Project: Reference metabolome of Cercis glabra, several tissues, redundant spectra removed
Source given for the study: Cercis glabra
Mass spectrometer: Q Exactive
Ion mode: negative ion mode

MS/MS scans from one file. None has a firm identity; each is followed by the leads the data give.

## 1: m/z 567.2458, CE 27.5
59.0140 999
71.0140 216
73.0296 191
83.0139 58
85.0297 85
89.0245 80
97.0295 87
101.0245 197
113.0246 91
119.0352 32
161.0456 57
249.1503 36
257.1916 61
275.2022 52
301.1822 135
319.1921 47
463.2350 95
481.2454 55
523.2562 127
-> Likely formula C28H40O12 ([M-H]-, ion C28H39O12-). (p = 0.81).
Assigned peaks: 59.0140: C2H3O2-; 71.0140: C3H3O2-; 73.0296: C3H5O2-; 83.0139: C4H3O2-; 85.0297: C4H5O2-; 89.0245: C3H5O3-; 97.0295: C5H5O2-; 101.0245: C4H5O3-; 113.0246: C5H5O3-; 161.0456: C6H9O5-; 257.1916: C18H25O-; 275.2022: C18H27O2-; 301.1822: C19H25O3-; 319.1921: C19H27O4-; 463.2350: C25H35O8-; 481.2454: C25H37O9- (C3H2O3 lost); 523.2562: C27H39O10- (CO2 lost)

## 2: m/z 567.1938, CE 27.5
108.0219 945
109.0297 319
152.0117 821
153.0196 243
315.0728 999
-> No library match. Ranked ion formulas (unconfirmed): C23H35O16-, score 0.77. Under C23H35O16-: main product ions: 315.0728 C13H15O9-, 153.0196 C7H5O4-, 109.0297 C6H5O2-.

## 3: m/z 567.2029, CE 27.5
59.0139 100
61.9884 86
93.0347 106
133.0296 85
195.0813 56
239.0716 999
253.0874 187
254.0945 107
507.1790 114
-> Ion formula probably C34H31O8-. (p = 0.83).
Assigned peaks: 59.0139: C2H3O2-; 93.0347: C6H5O-; 133.0296: C8H5O2-; 195.0813: C14H11O-; 239.0716: C15H11O3-; 253.0874: C16H13O3-; 254.0945: C16H14O3-•

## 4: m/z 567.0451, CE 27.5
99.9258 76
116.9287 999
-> Likely inorganic or metal-containing ion. (p = 0.80)

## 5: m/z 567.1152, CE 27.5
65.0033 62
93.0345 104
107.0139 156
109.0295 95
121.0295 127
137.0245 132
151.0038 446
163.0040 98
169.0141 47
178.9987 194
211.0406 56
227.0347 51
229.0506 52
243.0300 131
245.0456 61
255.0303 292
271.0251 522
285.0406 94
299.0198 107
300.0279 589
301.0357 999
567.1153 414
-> [M-H]- of C28H24O13; a weak lead is O=C(OC1C(Oc2c(-c3ccc(O)c(O)c3)oc3cc(O)cc(O)c3c2=O)OC(CO)C(O)C1O)c1ccccc1 or something close to it. Class: Flavonoids. (p = 0.52).
Possible structures for C28H24O13 [M-H]- (probability): O=C(OCC1OC(Oc2c(-c3ccc(O)c(O)c3)oc3cc(O)cc(O)c3c2=O)C(O)C(O)C1O)c1ccccc1 30%; O=C(OC1C(Oc2c(-c3ccc(O)c(O)c3)oc3cc(O)cc(O)c3c2=O)OC(CO)C(O)C1O)c1ccccc1 11%; O=C(OC1C(CO)OC(Oc2c(-c3ccc(O)c(O)c3)oc3cc(O)cc(O)c3c2=O)C(O)C1O)c1ccccc1 (in silico) 3%; other 56%
Assigned peaks: 65.0033: C4HO-; 93.0345: C6H5O-; 109.0295: C6H5O2-; 121.0295: C7H5O2-; 137.0245: C7H5O3-; 169.0141: C7H5O5-; 211.0406: C13H7O3-; 227.0347: C13H7O4-; 229.0506: C13H9O4-; 243.0300: C13H7O5-; 245.0456: C13H9O5-; 285.0406: C15H9O6-; 300.0279: C15H8O7-•; 301.0357: C15H9O7-; 567.1153: C28H23O13- (precursor)

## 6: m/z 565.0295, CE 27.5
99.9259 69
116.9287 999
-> Likely inorganic or metal-containing ion. (p = 0.80)

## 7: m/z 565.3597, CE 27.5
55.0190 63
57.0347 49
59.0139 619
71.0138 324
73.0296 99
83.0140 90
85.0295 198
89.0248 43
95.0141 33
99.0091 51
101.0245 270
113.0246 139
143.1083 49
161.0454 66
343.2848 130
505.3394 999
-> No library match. Ranked ion formulas (unconfirmed): C28H53O11-, score 0.88. Under C28H53O11-: assigned ions: 505.3394 C26H49O9-, 343.2848 C20H39O4-, 161.0454 C6H9O5-, 143.1083 C8H15O2-, 113.0246 C5H5O3-, 101.0245 C4H5O3-, 99.0091 C4H3O3-, 89.0248 C3H5O3-, 85.0295 C4H5O2-, 83.0140 C4H3O2-, 73.0296 C3H5O2-, 71.0138 C3H3O2-, 59.0139 C2H3O2-, 57.0347 C3H5O-, 55.0190 C3H3O-. Precursor loses C2H4O2 to 505.3394.

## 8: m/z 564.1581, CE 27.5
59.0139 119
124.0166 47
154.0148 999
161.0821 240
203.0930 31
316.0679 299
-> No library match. Ranked ion formulas (unconfirmed): C22H30NO16-, score 0.52. The first would be C22H31NO16 as [M-H]-. Under C22H30NO16-: fragment formulas: 316.0679 C12H14NO9-, 161.0821 C7H13O4-, 154.0148 C6H4NO4-, 59.0139 C2H3O2-.

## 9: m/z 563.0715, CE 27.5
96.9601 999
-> Likely inorganic or metal-containing ion. (p = 0.80)

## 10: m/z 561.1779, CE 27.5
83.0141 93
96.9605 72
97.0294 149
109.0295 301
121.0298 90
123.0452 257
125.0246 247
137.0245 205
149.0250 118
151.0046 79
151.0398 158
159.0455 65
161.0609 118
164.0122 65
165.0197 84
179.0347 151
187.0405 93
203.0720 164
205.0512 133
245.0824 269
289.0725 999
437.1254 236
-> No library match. Ranked ion formulas (unconfirmed): C31H29O10-, score 0.24. By mass alone: 125.0246 C6H5O3-, 123.0452 C7H7O2-, 109.0295 C6H5O2-, 97.0294 C5H5O2-, 83.0141 C4H3O2-.

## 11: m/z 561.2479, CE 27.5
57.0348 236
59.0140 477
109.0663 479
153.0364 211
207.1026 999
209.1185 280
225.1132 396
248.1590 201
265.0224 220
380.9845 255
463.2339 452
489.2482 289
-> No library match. Formula: undetermined. By mass alone: 109.0663 C7H9O-, 59.0140 C2H3O2-, 57.0348 C3H5O-.

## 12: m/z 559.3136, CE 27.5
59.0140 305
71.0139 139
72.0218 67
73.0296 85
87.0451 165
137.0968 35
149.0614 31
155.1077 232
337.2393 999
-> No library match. Ranked ion formulas (unconfirmed): C28H47O11-, score 0.53. Under C28H47O11-: main product ions: 337.2393 C20H33O4-, 155.1077 C9H15O2-, 87.0451 C4H7O2-, 73.0296 C3H5O2-, 71.0139 C3H3O2-, 59.0140 C2H3O2-.

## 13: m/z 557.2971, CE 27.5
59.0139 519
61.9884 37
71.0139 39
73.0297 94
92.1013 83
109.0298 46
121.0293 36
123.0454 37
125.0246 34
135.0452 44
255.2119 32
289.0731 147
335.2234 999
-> Likely formula C26H42O9 ([M+CH3COO]-, ion C28H45O11-). Class: Prenol lipids. (p = 0.87).
Assigned peaks: 59.0139: C2H3O2-; 73.0297: C3H5O2-; 109.0298: C6H5O2-; 135.0452: C8H7O2-; 289.0731: C15H13O6-; 335.2234: C20H31O4-

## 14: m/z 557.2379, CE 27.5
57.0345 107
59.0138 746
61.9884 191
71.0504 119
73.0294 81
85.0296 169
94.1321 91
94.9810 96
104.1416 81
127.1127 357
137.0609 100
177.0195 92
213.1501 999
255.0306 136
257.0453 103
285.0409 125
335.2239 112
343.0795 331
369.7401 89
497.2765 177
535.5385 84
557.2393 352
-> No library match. Formula: undetermined. By mass alone: 85.0296 C4H5O2-, 73.0294 C3H5O2-, 71.0504 C4H7O-, 59.0138 C2H3O2-, 57.0345 C3H5O-.

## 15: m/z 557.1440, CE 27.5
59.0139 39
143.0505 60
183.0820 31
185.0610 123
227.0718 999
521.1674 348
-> Ion formula probably C25H30ClO12-. (p = 0.80).
Assigned peaks: 143.0505: C10H7O-; 185.0610: C12H9O2-; 227.0718: C14H11O3-; 521.1674: C25H29O12- (HCl lost)

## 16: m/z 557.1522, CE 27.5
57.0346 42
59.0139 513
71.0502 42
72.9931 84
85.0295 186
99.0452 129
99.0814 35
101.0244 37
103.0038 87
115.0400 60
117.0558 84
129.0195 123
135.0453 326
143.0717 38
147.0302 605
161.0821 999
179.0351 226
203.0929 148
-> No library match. Ranked ion formulas (unconfirmed): C24H29O15-, score 0.75. The first would be C24H30O15 as [M-H]-. Under C24H29O15-: fragments: 203.0929 C9H15O5-, 179.0351 C9H7O4-, 161.0821 C7H13O4-, 147.0302 C5H7O5-, 135.0453 C8H7O2-, 129.0195 C5H5O4-, 117.0558 C5H9O3-, 115.0400 C5H7O3-, 103.0038 C3H3O4-, 99.0452 C5H7O2-, 85.0295 C4H5O2-, 72.9931 C2HO3-, 71.0502 C4H7O-, 59.0139 C2H3O2-, 57.0346 C3H5O-.

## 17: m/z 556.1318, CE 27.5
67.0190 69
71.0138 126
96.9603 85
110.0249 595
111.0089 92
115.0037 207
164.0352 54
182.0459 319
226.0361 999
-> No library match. Formula: undetermined. By mass alone: 115.0037 C4H3O4-, 111.0089 C5H3O3-, 110.0249 C5H4NO2-, 71.0138 C3H3O2-, 67.0190 C4H3O-.

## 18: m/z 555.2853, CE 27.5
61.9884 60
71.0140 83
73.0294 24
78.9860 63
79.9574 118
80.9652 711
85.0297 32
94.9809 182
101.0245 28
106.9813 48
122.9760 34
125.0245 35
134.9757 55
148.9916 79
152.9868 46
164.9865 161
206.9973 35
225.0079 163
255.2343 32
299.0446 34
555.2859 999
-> Tentatively the lipid SQMG 16:0 (C25H48O11S, [M-H]-). (p = 0.62).
Assigned peaks: 71.0140: C3H3O2-; 78.9860: CH3O2S-; 80.9652: HO3S-; 85.0297: C4H5O2-; 94.9809: CH3O3S-; 106.9813: C2H3O3S-; 122.9760: C2H3O4S-; 125.0245: C6H5O3-; 134.9757: C3H3O4S-; 148.9916: C4H5O4S-; 152.9868: C3H5O5S-; 164.9865: C4H5O5S-; 206.9973: C6H7O6S-; 225.0079: C6H9O7S-; 255.2343: C16H31O2-; 299.0446: C9H15O9S-; 555.2859: C25H47O11S- (precursor)

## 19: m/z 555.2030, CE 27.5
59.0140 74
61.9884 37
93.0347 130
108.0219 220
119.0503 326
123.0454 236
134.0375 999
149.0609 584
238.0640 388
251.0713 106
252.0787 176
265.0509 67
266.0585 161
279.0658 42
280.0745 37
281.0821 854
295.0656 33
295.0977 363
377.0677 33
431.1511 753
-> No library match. Ranked ion formulas (unconfirmed): C33H31O8-, score 0.71; C21H35N2O15-, score 0.24. The first would be C33H32O8 as [M-H]-. Under C33H31O8-: peaks explained: 431.1511 C26H23O6-, 295.0977 C18H15O4-, 281.0821 C17H13O4-, 279.0658 C17H11O4-, 265.0509 C16H9O4-, 251.0713 C16H11O3-, 149.0609 C9H9O2-, 123.0454 C7H7O2-, 119.0503 C8H7O-, 93.0347 C6H5O-, 59.0140 C2H3O2-.

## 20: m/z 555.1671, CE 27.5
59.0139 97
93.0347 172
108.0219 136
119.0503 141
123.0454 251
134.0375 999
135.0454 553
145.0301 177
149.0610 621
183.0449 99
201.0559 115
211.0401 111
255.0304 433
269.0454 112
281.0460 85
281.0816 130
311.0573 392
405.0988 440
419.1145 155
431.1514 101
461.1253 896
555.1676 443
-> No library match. Ranked ion formulas (unconfirmed): C20H31N2O16-, score 0.53; C32H27O9-, score 0.33. Under C20H31N2O16-: assigned ions: 461.1253 C14H25N2O15-, 431.1514 C14H27N2O13-, 419.1145 C12H23N2O14-, 405.0988 C11H21N2O14-, 311.0573 C5H15N2O13-, 281.0816 C17H13O4-, 281.0460 C16H9O5-, 269.0454 C15H9O5-, 211.0401 C13H7O3-, 201.0559 C12H9O3-, 183.0449 C12H7O2-, 149.0610 C9H9O2-, 145.0301 C9H5O2-, 135.0454 C8H7O2-, 123.0454 C7H7O2-, 119.0503 C8H7O-, 93.0347 C6H5O-, 59.0139 C2H3O2-.

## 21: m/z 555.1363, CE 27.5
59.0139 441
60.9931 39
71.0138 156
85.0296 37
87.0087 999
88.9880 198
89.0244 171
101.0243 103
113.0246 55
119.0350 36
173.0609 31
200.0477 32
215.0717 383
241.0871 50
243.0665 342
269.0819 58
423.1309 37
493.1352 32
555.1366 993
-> Likely formula C24H28O15 ([M-H]-, ion C24H27O15-). (p = 0.84).
Assigned peaks: 59.0139: C2H3O2-; 71.0138: C3H3O2-; 87.0087: C3H3O3-; 88.9880: C2HO4-; 89.0244: C3H5O3-; 101.0243: C4H5O3-; 113.0246: C5H5O3-; 215.0717: C13H11O3-; 241.0871: C15H13O3-; 243.0665: C14H11O4-; 269.0819: C16H13O4-; 555.1366: C24H27O15- (precursor)

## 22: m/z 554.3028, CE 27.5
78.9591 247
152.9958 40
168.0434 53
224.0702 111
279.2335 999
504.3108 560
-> Probably LPC 18:2, C26H50NO7P, as [M+Cl]-. (p = 0.71).
Assigned peaks: 279.2335: C18H31O2-
